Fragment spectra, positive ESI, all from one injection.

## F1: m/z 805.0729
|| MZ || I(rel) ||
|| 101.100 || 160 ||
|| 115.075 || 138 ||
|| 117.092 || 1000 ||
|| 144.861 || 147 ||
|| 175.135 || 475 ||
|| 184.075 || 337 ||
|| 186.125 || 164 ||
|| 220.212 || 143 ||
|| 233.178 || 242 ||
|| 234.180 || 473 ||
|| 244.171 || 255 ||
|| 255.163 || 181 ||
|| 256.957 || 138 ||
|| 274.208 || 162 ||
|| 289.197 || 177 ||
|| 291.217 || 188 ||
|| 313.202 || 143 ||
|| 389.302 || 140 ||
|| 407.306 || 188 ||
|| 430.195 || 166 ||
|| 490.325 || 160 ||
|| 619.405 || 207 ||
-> Fragments with one fitting formula: 117.092 C6H13O2+. Formula: undetermined. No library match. RT = 10.2 min

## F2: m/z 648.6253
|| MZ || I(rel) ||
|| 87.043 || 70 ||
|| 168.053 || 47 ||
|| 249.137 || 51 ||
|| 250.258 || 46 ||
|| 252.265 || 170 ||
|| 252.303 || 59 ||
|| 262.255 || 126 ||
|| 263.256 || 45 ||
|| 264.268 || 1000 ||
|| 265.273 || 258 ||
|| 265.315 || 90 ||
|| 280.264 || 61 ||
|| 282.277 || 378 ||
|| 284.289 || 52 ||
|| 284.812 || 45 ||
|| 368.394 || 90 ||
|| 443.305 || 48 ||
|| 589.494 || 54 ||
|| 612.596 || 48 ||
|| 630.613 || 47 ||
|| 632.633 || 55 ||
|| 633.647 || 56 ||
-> Probably Cer 42:2;O2, C42H81NO3, as [M+H]+. (p = 0.74). RT = 10.2 min.
Peak assignments: 87.043 C4H7O2+ | 264.268 C18H34N+ | 280.264 C18H34NO+ | 282.277 C18H36NO+

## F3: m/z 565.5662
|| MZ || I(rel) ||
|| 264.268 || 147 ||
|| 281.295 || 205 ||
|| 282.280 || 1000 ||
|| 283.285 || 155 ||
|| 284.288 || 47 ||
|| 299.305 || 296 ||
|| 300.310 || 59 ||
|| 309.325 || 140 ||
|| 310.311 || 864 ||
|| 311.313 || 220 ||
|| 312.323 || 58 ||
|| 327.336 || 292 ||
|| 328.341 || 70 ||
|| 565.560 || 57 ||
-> [M+H]+ of C36H72N2O2; probably N-[2-(hexadecanoylamino)ethyl]octadecanamide, CCCCCCCCCCCCCCCCCC(=O)NCCNC(=O)CCCCCCCCCCCCCCC or a near isomer. (p = 0.71). RT = 10.2 min.
Peak assignments: 264.268 C18H34N+ | 281.295 C18H37N2+ | 282.280 C18H36NO+ | 299.305 C18H39N2O+ | 309.325 C20H41N2+ | 310.311 C20H40NO+ | 327.336 C20H43N2O+
Possible structures for C36H72N2O2 [M+H]+ (probability): N-[2-(hexadecanoylamino)ethyl]octadecanamide, CCCCCCCCCCCCCCCCCC(=O)NCCNC(=O)CCCCCCCCCCCCCCC, p=0.71 | none of these, p=0.29

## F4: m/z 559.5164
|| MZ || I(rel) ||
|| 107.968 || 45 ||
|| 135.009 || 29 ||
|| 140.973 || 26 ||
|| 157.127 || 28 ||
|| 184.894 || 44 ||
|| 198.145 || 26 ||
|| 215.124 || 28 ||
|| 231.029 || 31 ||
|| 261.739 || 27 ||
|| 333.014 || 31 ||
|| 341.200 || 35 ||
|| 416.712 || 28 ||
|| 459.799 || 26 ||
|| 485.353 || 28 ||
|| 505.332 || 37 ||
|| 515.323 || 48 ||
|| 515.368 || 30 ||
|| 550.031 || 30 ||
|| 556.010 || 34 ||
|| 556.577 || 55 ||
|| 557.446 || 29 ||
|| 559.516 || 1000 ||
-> The ion is C34H68N2NaO2+. This ion alone may not settle the call. RT = 10.5 min

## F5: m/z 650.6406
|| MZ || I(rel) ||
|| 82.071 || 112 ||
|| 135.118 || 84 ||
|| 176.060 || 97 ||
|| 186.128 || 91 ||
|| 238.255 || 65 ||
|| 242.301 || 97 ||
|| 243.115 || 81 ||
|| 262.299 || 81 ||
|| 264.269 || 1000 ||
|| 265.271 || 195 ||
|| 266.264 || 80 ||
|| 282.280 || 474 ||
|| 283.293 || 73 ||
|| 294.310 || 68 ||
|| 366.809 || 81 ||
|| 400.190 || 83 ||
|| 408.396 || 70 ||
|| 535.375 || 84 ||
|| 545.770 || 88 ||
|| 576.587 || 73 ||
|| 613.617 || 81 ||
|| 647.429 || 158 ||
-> A weak lead: Cer 42:1;O2, C42H83NO3, [M+H]+. (p = 0.64). RT = 10.8 min.
Peak assignments: 238.255 C16H32N+ | 264.269 C18H34N+ | 282.280 C18H36NO+

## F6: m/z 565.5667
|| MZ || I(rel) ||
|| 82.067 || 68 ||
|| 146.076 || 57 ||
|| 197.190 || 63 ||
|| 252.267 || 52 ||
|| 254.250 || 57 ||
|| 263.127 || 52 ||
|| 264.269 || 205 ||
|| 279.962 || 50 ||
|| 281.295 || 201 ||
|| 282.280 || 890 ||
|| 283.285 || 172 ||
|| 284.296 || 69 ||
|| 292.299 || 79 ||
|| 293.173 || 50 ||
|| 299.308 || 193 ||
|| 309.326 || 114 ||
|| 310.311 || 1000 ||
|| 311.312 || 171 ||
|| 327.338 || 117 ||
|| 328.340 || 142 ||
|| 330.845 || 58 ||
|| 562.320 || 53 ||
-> C36H73N2O2+; most likely C36H72N2O2 as [M+H]+. No structure assigned. (p = 0.77). RT = 10.8 min.
Peak assignments: 82.067 C5H8N+ | 197.190 C13H25O+ | 252.267 C17H34N+ | 254.250 C16H32NO+ | 264.269 C18H34N+ | 281.295 C18H37N2+ | 282.280 C18H36NO+ | 284.296 C18H38NO+ | 292.299 C20H38N+ | 299.308 C18H39N2O+ | 309.326 C20H41N2+ | 310.311 C20H40NO+ | 327.338 C20H43N2O+
Possible structures for C36H72N2O2 [M+H]+ (probability): N-[2-(hexadecanoylamino)ethyl]octadecanamide, CCCCCCCCCCCCCCCCCC(=O)NCCNC(=O)CCCCCCCCCCCCCCC, p=0.20 | N-[4-(hexadecanoylamino)butyl]hexadecanamide, CCCCCCCCCCCCCCCC(=O)NCCCCNC(=O)CCCCCCCCCCCCCCC, p=0.08 | none of these, p=0.72

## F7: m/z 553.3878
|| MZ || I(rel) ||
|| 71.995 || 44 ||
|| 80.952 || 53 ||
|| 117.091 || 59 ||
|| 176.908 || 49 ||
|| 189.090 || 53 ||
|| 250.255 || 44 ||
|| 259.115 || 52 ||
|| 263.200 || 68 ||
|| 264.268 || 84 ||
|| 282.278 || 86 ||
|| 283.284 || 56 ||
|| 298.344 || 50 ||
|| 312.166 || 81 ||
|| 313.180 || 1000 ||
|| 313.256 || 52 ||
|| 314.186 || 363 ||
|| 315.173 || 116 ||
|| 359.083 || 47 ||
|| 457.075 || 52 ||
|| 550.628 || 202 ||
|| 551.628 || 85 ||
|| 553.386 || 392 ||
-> [M+Na]+ of C33H54O5; a weak lead is vitamin e succinate, Cc1c(C)c2c(c(C)c1OC(=O)CCC(=O)O)CCC(C)(CCCC(C)CCCC(C)CCCC(C)C)O2 or something close to it. (p = 0.56). RT = 10.9 min.
Peak assignments: 117.091 C6H13O2+ | 553.386 C33H54NaO5+ (precursor)
Possible structures for C33H54O5 [M+Na]+ (probability): vitamin e succinate, Cc1c(C)c2c(c(C)c1OC(=O)CCC(=O)O)CCC(C)(CCCC(C)CCCC(C)CCCC(C)C)O2, p=0.56 | none of these, p=0.44

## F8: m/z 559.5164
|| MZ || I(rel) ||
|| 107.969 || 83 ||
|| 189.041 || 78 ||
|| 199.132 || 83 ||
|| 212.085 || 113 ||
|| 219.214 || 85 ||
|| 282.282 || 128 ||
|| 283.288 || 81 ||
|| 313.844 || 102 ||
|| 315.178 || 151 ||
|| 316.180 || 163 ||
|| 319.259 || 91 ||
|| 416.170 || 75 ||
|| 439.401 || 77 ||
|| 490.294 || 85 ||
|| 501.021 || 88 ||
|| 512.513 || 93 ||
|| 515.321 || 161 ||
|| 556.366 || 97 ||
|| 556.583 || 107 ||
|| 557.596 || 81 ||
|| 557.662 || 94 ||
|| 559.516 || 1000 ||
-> Best ion formula, uncertain: C34H68N2NaO2+. This ion alone may not settle the call. RT = 10.9 min

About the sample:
Mass spectrometer: maXis
Run type: blank
Title: CF Strains ASM Media
